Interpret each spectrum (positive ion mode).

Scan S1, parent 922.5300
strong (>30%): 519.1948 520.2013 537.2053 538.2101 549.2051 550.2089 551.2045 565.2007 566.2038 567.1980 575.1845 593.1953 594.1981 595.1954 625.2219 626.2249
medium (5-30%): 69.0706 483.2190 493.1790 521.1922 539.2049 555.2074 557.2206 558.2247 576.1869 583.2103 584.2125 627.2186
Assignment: No formula scored well. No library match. It comes off at 49 s.

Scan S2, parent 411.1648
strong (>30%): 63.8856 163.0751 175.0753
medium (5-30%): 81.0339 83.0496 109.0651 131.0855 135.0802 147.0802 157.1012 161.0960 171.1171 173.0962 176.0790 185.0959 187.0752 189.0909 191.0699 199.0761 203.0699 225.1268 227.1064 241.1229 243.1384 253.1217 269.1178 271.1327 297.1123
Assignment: Low-mass fragments fit 171.1171 C13H15+, 157.1012 C12H13+, 135.0802 C9H11O+, 131.0855 C10H11+, 109.0651 C7H9O+, 83.0496 C5H7O+, 81.0339 C5H5O+. No formula scored well. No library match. It comes off at 53 s.

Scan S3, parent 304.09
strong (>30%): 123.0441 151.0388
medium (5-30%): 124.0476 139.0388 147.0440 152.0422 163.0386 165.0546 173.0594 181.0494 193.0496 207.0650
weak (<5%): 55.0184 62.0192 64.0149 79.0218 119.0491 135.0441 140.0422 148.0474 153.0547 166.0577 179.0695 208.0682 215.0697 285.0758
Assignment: Low-mass fragments fit 139.0388 C7H7O3+, 123.0441 C7H7O2+. No formula scored well. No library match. It comes off at 53 s.

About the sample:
Source: Euphorbiaceae
Mass spectrometer: Q-Exactive Plus
Preparation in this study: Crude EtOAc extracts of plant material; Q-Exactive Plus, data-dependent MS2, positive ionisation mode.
Method: Q-Exactive Plus, ddMS2, positive mode
Setting: New Caledonia
Extract: ethyl acetate
Material: plant crude extract
Study: New Caledonian Euphorbiaceae part1
Tags: euphorbiaceae, new-caledonia
